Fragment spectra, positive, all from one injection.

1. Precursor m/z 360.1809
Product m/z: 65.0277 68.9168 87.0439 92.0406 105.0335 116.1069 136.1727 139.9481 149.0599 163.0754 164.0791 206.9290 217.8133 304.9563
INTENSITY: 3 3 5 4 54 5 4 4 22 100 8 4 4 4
assignment: - - [C4H7O2+] - [C7H5O+] - - - [C9H9O2+] [C10H11O2+ (C10H15NO3 lost)] - - - -
Call: Tentatively Di(propylene glycol) dibenzoate, CC(COCC(C)OC(=O)c1ccccc1)OC(=O)c1ccccc1 (C20H22O5, [M+NH4]+). (p = 0.61). tR 1.6 min.
Possible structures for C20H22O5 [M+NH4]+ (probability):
Di(propylene glycol) dibenzoate, CC(COCC(C)OC(=O)c1ccccc1)OC(=O)c1ccccc1 0.61
2-(2-benzoyloxypropoxy)propyl benzoate, CC(COC(=O)c1ccccc1)OCC(C)OC(=O)c1ccccc1 0.14
2-(1-benzoyloxypropan-2-yloxy)propyl benzoate, CC(COC(=O)c1ccccc1)OC(C)COC(=O)c1ccccc1 0.06
3-(3-benzoyloxypropoxy)propyl benzoate, O=C(OCCCOCCCOC(=O)c1ccccc1)c1ccccc1 0.04
not listed 0.15

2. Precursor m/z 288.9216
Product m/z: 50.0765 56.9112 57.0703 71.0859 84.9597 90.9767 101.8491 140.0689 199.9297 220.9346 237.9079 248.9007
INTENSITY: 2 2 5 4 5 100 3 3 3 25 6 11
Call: Likely inorganic or metal-containing ion. (p = 0.80). tR 1.7 min.

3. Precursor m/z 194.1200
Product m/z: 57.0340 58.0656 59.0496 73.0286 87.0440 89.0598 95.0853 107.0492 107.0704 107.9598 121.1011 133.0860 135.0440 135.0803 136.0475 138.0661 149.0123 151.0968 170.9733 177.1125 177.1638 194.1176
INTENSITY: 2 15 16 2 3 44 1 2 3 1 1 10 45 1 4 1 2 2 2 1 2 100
assignment: - [C3H8N+ (C8H8O2 lost)] [C3H7O+ (C8H9NO lost)] - [C4H7O2+ (C7H9N lost)] - - [C7H7O+ (C4H9NO lost)] - - - - [C8H7O2+ (C3H9N lost)] - - - - - - - - [C11H16NO2+ (precursor)]
Call: Likely formula C11H15NO2 ([M+H]+, ion C11H16NO2+). (p = 0.87). tR 1.8 min.

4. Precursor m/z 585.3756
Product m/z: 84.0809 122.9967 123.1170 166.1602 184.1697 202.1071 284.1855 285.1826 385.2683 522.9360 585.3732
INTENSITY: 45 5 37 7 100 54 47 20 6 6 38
assignment: [C5H10N+] - [C9H15+] - [C11H22NO+] [C9H16NO4+] [C15H26NO4+] [C14H25N2O4+] [C20H37N2O5+] - [C30H53N2O9+ (precursor)]
Call: Likely formula C30H52N2O9 ([M+H]+, ion C30H53N2O9+). A better scan would help confirm this. (p = 0.72). tR 1.6 min.
Possible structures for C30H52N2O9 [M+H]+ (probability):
CC1(C)CC(O)CC(C)(C)N1CCOC(=O)CCC(=O)OC1CC(C)(C)N(CCOC(=O)CCC(=O)O)C(C)(C)C1 (in silico) 0.12
not listed 0.88

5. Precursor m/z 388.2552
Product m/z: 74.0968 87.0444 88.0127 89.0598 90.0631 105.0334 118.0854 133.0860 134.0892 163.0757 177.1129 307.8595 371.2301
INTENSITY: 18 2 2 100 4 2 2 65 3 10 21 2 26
assignment: - - - [C4H9O2+] - - - [C6H13O3+] - [C10H11O2+] [C8H17O4+] - -
Call: Tentatively Octaethylene glycol, OCCOCCOCCOCCOCCOCCOCCOCCO (C16H34O9, [M+NH4]+). (p = 0.51). tR 1.8 min.
Possible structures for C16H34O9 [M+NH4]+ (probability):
Octaethylene glycol, OCCOCCOCCOCCOCCOCCOCCOCCO 0.51
not listed 0.49

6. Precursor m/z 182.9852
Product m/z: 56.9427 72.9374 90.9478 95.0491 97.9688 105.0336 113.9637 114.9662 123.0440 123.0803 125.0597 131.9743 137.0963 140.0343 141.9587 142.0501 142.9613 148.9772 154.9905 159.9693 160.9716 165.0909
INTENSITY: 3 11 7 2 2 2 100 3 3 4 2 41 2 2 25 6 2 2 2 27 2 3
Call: Likely inorganic or metal-containing ion. (p = 0.80). tR 1.6 min.

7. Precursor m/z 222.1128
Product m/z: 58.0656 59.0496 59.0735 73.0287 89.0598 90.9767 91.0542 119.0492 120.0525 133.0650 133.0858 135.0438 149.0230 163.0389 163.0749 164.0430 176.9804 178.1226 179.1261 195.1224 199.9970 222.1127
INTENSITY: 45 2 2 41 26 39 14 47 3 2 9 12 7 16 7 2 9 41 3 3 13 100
assignment: [C3H8N+ (C9H8O3 lost)] [C3H7O+ (C9H9NO2 lost)] - [C3H5O2+ (C9H11NO lost)] - - [C7H7+ (C5H9NO3 lost)] [C8H7O+ (C4H9NO2 lost)] - [C9H9O+ (C3H7NO2 lost)] - [C8H7O2+ (C4H9NO lost)] [C8H5O3+ (C4H11N lost)] [C9H7O3+ (C3H9N lost)] [C10H11O2+ (C2H5NO lost)] - - [C11H16NO+ (CO2 lost)] - - - [C12H16NO3+ (precursor)]
Call: Ion formula probably C12H16NO3+. (p = 0.61). tR 1.7 min.

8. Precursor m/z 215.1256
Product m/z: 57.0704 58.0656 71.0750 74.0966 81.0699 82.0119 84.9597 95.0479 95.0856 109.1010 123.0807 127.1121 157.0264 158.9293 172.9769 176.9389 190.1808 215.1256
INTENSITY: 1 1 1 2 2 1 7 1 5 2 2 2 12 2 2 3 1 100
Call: Ion formula probably C9H20NaO4+. The call may need more than this one scan. tR 1.7 min.

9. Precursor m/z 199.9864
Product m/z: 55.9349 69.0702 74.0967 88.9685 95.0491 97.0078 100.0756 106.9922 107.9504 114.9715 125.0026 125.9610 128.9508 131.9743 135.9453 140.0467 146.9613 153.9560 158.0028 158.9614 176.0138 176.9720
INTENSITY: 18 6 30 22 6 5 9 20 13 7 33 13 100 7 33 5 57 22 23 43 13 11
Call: Likely inorganic or metal-containing ion. (p = 0.80). tR 1.8 min.

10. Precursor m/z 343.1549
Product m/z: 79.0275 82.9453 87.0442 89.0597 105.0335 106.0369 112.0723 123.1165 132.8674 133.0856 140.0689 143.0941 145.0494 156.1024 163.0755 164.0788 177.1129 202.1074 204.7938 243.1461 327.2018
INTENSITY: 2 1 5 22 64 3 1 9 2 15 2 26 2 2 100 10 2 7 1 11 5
assignment: - - [C4H7O2+] - [C7H5O+] - - [C9H15+] - - - - - - [C10H11O2+ (C10H12O3 lost)] - - - - - -
Call: Tentatively Di(propylene glycol) dibenzoate, CC(COCC(C)OC(=O)c1ccccc1)OC(=O)c1ccccc1 (C20H22O5, [M+H]+). (p = 0.58). tR 1.8 min.
Possible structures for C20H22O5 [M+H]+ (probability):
Di(propylene glycol) dibenzoate, CC(COCC(C)OC(=O)c1ccccc1)OC(=O)c1ccccc1 0.58
2-(2-benzoyloxypropoxy)propyl benzoate, CC(COC(=O)c1ccccc1)OCC(C)OC(=O)c1ccccc1 0.11
3-(3-benzoyloxypropoxy)propyl benzoate, O=C(OCCCOCCCOC(=O)c1ccccc1)c1ccccc1 0.10
2-(1-benzoyloxypropan-2-yloxy)propyl benzoate, CC(COC(=O)c1ccccc1)OC(C)COC(=O)c1ccccc1 0.09
not listed 0.12

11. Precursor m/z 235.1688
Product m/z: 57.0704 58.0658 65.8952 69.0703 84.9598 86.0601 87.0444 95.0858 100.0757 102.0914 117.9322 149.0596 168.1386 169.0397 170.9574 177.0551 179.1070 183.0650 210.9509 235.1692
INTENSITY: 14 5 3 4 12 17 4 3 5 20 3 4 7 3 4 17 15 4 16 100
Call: Ion formula probably C15H23O2+. tR 1.7 min.

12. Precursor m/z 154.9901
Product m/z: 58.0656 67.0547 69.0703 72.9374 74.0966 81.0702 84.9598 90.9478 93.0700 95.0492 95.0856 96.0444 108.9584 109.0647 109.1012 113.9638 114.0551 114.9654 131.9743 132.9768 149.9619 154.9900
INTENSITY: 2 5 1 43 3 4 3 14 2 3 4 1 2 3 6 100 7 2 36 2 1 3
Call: Likely inorganic or metal-containing ion. (p = 0.80). tR 1.6 min.

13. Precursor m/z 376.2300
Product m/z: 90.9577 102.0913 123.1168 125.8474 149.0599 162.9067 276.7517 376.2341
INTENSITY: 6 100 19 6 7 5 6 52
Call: Tentative formulas, best first: C16H35NNaO7+ 0.76; C22H34NO2S+ 0.14. The first would be C16H35NO7 as [M+Na]+. If C16H35NNaO7+: main product ions: 149.0599 C9H9O2+, 123.1168 C9H15+, 102.0913 C5H12NO+. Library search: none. tR 1.6 min.

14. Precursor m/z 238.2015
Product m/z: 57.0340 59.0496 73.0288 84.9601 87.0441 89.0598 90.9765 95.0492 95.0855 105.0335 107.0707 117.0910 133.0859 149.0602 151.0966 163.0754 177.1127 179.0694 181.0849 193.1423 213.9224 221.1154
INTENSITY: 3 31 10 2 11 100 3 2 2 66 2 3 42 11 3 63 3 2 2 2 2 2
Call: Ion formula probably C11H28NO4+. The call may need more than this one scan. tR 1.8 min.

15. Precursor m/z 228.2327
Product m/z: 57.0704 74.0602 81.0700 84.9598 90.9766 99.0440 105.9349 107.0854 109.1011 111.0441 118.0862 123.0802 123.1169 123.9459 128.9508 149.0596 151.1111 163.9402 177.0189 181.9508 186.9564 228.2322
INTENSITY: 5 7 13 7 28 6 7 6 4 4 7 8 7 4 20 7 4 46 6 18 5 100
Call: Likely inorganic or metal-containing ion. (p = 0.80). tR 1.8 min.

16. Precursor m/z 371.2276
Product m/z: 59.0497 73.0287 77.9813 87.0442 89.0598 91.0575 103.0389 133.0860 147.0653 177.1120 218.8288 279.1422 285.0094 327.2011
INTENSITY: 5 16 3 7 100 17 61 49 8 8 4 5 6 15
assignment: [C3H7O+] [C3H5O2+] - [C4H7O2+] [C4H9O2+ (piece *CCOCCO)] - [C4H7O3+] [C6H13O3+ (piece *CCOCCOCCO)] [C6H11O4+] [C8H17O4+ (piece *CCOCCOCCOCCO)] - - - [C14H31O8+ (C2H4O lost)]
Call: Likely Octaethylene glycol, OCCOCCOCCOCCOCCOCCOCCOCCO (C16H34O9, [M+H]+). (p = 0.86). tR 1.8 min.
Possible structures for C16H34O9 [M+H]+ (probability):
Octaethylene glycol, OCCOCCOCCOCCOCCOCCOCCOCCO 0.86
not listed 0.14

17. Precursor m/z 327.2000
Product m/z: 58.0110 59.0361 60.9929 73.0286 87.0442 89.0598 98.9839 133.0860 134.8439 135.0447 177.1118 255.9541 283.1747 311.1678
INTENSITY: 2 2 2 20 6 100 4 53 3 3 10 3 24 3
assignment: - - - [C3H5O2+] [C4H7O2+] [C4H9O2+] - [C6H13O3+ (C8H18O5 lost)] - - [C8H17O4+ (C6H14O4 lost)] - [C12H27O7+ (C2H4O lost)] -
Call: Tentatively heptaethylene glycol, OCCOCCOCCOCCOCCOCCOCCO (C14H30O8, [M+H]+). (p = 0.59). tR 1.8 min.
Possible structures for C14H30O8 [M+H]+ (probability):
heptaethylene glycol, OCCOCCOCCOCCOCCOCCOCCO 0.59
not listed 0.41

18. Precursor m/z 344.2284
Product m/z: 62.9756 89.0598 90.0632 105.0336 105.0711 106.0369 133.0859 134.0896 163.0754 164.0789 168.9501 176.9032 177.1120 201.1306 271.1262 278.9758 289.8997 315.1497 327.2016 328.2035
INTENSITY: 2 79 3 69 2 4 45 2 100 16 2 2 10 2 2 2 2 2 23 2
assignment: - [C4H9O2+ (piece *CCOCCO)] - [C7H5O+] - - [C6H13O3+ (piece *CCOCCOCCO)] - [C10H11O2+ (C4H23NO6 lost)] - - - [C8H17O4+ (piece *CCOCCOCCOCCO)] - - - - - [C14H31O8+ (NH3 lost)] -
Call: Likely heptaethylene glycol, OCCOCCOCCOCCOCCOCCOCCO (C14H30O8, [M+NH4]+). (p = 0.89). tR 1.7 min.
Possible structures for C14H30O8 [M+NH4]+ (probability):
heptaethylene glycol, OCCOCCOCCOCCOCCOCCOCCO 0.89
not listed 0.11

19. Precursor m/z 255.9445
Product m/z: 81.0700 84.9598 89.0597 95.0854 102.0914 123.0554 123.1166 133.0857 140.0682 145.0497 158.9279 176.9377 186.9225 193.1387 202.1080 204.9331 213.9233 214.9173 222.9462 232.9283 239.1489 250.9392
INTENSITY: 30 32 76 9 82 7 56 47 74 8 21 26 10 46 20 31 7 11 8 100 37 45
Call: Likely inorganic or metal-containing ion. A better scan would help confirm this. (p = 0.78). tR 1.8 min.

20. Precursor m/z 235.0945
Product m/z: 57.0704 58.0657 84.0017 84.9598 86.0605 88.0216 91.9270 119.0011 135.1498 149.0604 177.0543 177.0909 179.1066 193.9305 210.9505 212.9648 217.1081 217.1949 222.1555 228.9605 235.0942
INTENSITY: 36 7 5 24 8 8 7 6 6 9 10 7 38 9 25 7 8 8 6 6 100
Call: Ion formula C11H16NaO4+; adduct and structure open. A better scan would help confirm this. tR 1.7 min.

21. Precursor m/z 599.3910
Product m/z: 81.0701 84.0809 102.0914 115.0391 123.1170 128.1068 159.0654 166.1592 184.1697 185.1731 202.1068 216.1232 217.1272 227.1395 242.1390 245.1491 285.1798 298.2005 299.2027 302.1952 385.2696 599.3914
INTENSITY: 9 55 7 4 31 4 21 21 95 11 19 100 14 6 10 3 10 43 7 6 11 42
assignment: [C6H9+] [C5H10N+] [C5H12NO+] - [C9H15+] - [C7H11O4+] [C11H20N+] [C11H22NO+] - [C9H16NO4+] [C10H18NO4+] - [C11H19N2O3+] [C12H20NO4+] - [C14H25N2O4+] [C16H28NO4+] - [C15H28NO5+] [C20H37N2O5+] [C31H55N2O9+ (precursor)]
Call: Ion formula probably C31H55N2O9+. (p = 0.67). tR 1.8 min.

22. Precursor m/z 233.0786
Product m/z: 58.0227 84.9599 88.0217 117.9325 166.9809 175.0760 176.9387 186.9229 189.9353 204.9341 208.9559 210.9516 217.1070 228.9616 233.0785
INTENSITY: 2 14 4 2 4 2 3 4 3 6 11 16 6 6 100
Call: Ion formula C11H14NaO4+; adduct and structure open. Another ion of the same compound would help confirm this. tR 1.8 min.

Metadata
Acquired on: Q Exactive
Run type: blank
Method: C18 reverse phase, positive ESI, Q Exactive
Tags: SEED, untargeted metabolomics, fecal
Accession: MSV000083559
